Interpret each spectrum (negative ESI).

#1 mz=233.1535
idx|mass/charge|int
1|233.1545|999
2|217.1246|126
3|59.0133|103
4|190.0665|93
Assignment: Ion formula probably C15H21O2-.

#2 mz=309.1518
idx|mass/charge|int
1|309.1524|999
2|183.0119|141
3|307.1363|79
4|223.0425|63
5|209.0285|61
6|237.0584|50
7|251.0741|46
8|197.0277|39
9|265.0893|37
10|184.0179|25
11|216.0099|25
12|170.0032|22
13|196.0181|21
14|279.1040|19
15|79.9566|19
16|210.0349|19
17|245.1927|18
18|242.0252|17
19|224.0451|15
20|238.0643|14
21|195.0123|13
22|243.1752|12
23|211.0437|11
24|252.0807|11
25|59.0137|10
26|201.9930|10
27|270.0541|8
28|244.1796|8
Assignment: Likely formula C17H26O3S ([M-H]-, ion C17H25O3S-). Estimated probability 0.83.
Structure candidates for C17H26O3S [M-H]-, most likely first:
  CCCCCCC1CCC(C)c2ccc(S(=O)(=O)O)cc21: 0.38
  Cc1ccc(S(=O)(=O)O)cc1C1CC(C)CCC1C(C)C: 0.03
  other: 0.59
Assigned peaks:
  309.1524 precursor
  279.1040 C15H19O3S-
  265.0893 C14H17O3S-
  251.0741 C13H15O3S-
  243.1752 C17H23O-
  237.0584 C12H13O3S-
  223.0425 C11H11O3S-
  211.0437 C10H11O3S-
  210.0349 C10H10O3S-•
  197.0277 C9H9O3S-
  195.0123 C9H7O3S-
  183.0119 C8H7O3S-
  170.0032 C7H6O3S-•
  59.0137 C2H3O2-

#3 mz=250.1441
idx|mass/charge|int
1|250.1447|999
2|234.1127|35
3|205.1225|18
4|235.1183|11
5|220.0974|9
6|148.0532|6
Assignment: Tentatively 2,6-Di-tert-butyl-4-nitrophenol, CC(C)(C)c1cc([N+](=O)[O-])cc(C(C)(C)C)c1O (C14H21NO3, [M-H]-). Estimated probability 0.60.
Structure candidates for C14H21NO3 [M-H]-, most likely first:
  2,6-Di-tert-butyl-4-nitrophenol, CC(C)(C)c1cc([N+](=O)[O-])cc(C(C)(C)C)c1O: 0.60
  2,4-di-tert-butyl-6-nitrophenol, CC(C)(C)c1cc([N+](=O)[O-])c(O)c(C(C)(C)C)c1: 0.05
  other: 0.35
Assigned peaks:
  250.1447 precursor
  234.1127 C13H16NO3-
  220.0974 C12H14NO3-
  205.1225 C13H17O2-
  148.0532 C9H8O2-•

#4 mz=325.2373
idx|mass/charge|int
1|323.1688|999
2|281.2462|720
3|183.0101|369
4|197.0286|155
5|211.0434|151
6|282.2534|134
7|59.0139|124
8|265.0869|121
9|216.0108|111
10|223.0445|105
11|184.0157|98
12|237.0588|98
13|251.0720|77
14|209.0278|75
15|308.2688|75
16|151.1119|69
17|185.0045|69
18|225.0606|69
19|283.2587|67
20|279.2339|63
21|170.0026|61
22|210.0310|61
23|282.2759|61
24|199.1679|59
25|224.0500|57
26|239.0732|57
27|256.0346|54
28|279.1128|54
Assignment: Ion formula probably C19H33O4-. The call may need more than this one scan. Some main peaks are unassigned, so the spectrum may be mixed.

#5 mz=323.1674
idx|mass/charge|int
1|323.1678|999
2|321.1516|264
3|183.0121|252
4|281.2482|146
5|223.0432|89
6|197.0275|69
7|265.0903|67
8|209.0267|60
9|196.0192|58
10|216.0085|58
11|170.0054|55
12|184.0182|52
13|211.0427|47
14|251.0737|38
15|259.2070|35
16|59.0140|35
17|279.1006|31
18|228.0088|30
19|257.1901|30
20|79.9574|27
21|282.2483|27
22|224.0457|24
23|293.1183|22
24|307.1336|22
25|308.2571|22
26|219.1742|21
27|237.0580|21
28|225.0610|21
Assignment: Ion formula probably C18H27O3S-. The call may need more than this one scan. Estimated probability 0.69.
Assigned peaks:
  323.1678 precursor
  265.0903 C14H17O3S-
  257.1901 C18H25O-
  251.0737 C13H15O3S-
  237.0580 C12H13O3S-
  223.0432 C11H11O3S-
  219.1742 C15H23O-
  211.0427 C10H11O3S-
  209.0267 C10H9O3S-
  197.0275 C9H9O3S-
  196.0192 C9H8O3S-•
  183.0121 C8H7O3S-
  59.0140 C2H3O2-

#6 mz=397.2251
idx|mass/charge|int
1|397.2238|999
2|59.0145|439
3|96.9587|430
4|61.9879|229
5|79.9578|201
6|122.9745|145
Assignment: Ion formula probably C18H37O7S-. Estimated probability 0.38.
Assigned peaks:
  397.2238 precursor
  122.9745 C2H3O4S-
  59.0145 C2H3O2-

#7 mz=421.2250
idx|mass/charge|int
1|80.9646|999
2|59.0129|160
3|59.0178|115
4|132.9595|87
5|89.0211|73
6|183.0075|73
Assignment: Tentatively Docusate, CCCCC(CC)COC(=O)CC(C(=O)OCC(CC)CCCC)S(=O)(=O)O (C20H38O7S, [M-H]-). Class: Fatty Acyls. Estimated probability 0.61.
Structure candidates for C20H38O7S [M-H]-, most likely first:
  Docusate, CCCCC(CC)COC(=O)CC(C(=O)OCC(CC)CCCC)S(=O)(=O)O: 0.61
  1,4-dioctoxy-1,4-dioxobutane-2-sulfonic acid, CCCCCCCCOC(=O)CC(C(=O)OCCCCCCCC)S(=O)(=O)O: 0.04
  other: 0.35
Assigned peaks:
  132.9595 C3HO4S-
  80.9646 HO3S-
  59.0129 C2H3O2-

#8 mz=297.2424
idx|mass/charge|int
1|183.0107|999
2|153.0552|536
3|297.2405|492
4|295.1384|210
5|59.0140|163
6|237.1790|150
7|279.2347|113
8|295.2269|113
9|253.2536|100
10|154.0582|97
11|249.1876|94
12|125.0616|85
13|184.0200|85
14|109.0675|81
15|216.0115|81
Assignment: Ion formula probably C18H33O3-.

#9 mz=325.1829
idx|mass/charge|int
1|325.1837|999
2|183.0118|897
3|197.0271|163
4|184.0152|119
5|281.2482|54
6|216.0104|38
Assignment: [M-H]- of C18H30O3S; a weak lead is 4-dodecan-6-ylbenzenesulfonic acid, CCCCCCC(CCCCC)c1ccc(S(=O)(=O)O)cc1 or something close to it. Class: Benzene and substituted derivatives. Estimated probability 0.52.
Structure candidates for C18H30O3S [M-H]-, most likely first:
  4-dodecan-3-ylbenzenesulfonic acid, CCCCCCCCCC(CC)c1ccc(S(=O)(=O)O)cc1: 0.30
  4-dodecan-2-ylbenzenesulfonic acid, CCCCCCCCCCC(C)c1ccc(S(=O)(=O)O)cc1: 0.09
  4-dodecan-6-ylbenzenesulfonic acid, CCCCCCC(CCCCC)c1ccc(S(=O)(=O)O)cc1: 0.03
  4-(4,6,8-trimethylnonan-3-yl)benzenesulfonic acid, CCC(c1ccc(S(=O)(=O)O)cc1)C(C)CC(C)CC(C)C: 0.03
  other: 0.55
Assigned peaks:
  325.1837 precursor
  197.0271 C9H9O3S-
  183.0118 C8H7O3S-

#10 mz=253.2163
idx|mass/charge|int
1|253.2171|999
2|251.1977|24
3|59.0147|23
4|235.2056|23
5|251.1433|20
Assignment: Likely formula C16H30O2 ([M-H]-, ion C16H29O2-).

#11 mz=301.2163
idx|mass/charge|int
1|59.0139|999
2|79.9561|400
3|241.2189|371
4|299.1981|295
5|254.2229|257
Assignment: Ion formula probably C20H29O2-.

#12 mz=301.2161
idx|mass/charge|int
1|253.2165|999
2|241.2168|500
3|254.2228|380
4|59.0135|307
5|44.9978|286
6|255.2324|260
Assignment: Ion formula probably C20H29O2-.

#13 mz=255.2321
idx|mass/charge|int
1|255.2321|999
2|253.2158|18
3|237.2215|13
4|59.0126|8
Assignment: Likely formula C16H32O2 ([M-H]-, ion C16H31O2-).

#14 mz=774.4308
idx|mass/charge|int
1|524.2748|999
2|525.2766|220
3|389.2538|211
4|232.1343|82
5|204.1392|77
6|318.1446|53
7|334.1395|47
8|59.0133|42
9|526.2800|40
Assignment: Ion formula probably C44H60N3O9-. Estimated probability 0.50.
Assigned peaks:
  524.2748 C29H38N3O6-
  389.2538 C20H37O7-
  334.1395 C16H20N3O5-
  318.1446 C16H20N3O4-
  232.1343 C14H18NO2-
  204.1392 C13H18NO-
  59.0133 C2H3O2-

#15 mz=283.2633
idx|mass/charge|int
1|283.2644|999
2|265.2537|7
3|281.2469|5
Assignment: Likely formula C18H36O2 ([M-H]-, ion C18H35O2-). Estimated probability 0.99.
Structure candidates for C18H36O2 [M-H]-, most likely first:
  1-hydroxyoctadecan-2-one, CCCCCCCCCCCCCCCCC(=O)CO: 0.13
  octadec-1-ene-1,18-diol, OC=CCCCCCCCCCCCCCCCCO: 0.05
  other: 0.82
Assigned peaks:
  283.2644 precursor
  265.2537 C18H33O-

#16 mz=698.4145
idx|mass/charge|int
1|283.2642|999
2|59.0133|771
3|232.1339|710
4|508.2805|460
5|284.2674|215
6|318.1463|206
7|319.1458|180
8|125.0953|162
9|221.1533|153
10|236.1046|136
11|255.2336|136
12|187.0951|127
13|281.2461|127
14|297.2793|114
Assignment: Likely formula C42H57N3O6 ([M-H]-, ion C42H56N3O6-). Another ion of the same compound would help confirm this. Estimated probability 0.76.
Assigned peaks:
  508.2805 C29H38N3O5-
  318.1463 C18H22O5-•
  297.2793 C19H37O2-
  283.2642 C18H35O2-
  236.1046 C13H16O4-•
  232.1339 C14H18NO2-
  221.1533 C14H21O2-
  59.0133 C2H3O2-

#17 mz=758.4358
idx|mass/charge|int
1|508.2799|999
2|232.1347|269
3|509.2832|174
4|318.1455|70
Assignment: Tentatively Antioxidant TH-1790, Cc1cc(C(C)(C)C)c(O)c(C)c1Cn1c(=O)n(Cc2c(C)cc(C(C)(C)C)c(O)c2C)c(=O)n(Cc2c(C)cc(C(C)(C)C)c(O)c2C)c1=O (C42H57N3O6, [M+CH3COO]-). Estimated probability 0.50.
Structure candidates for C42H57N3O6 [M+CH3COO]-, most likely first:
  Antioxidant TH-1790, Cc1cc(C(C)(C)C)c(O)c(C)c1Cn1c(=O)n(Cc2c(C)cc(C(C)(C)C)c(O)c2C)c(=O)n(Cc2c(C)cc(C(C)(C)C)c(O)c2C)c1=O: 0.50
  CCCCc1cc(C)c(Cn2c(=O)n(Cc3c(C)cc(CCCC)c(O)c3C)c(=O)n(Cc3c(C)cc(CCCC)c(O)c3C)c2=O)c(C)c1O: 0.08
  Cc1c(O)cc(C(C)(C)C)c(C)c1Cn1c(=O)n(Cc2c(C)c(O)cc(C(C)(C)C)c2C)c(=O)n(Cc2c(C)c(O)cc(C(C)(C)C)c2C)c1=O: 0.07
  Cc1cc(CC(C)C)c(O)c(C)c1Cn1c(=O)n(Cc2c(C)cc(CC(C)C)c(O)c2C)c(=O)n(Cc2c(C)cc(CC(C)C)c(O)c2C)c1=O: 0.06
  CCC(C)c1cc(C)c(Cn2c(=O)n(Cc3c(C)cc(C(C)CC)c(O)c3C)c(=O)n(Cc3c(C)cc(C(C)CC)c(O)c3C)c2=O)c(C)c1O: 0.04
  other: 0.25
Assigned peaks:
  508.2799 C29H38N3O5-
  318.1455 C16H20N3O4-

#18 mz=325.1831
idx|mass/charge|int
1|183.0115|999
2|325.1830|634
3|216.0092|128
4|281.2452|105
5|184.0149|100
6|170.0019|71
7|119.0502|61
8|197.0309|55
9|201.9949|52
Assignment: Reads as iron adduct ion (FeC12H33N2O4-). Estimated probability 0.54.

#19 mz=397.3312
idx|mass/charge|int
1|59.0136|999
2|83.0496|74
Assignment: Ion formula probably C24H45O4-. Estimated probability 0.74.
Assigned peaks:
  83.0496 C5H7O-
  59.0136 C2H3O2-
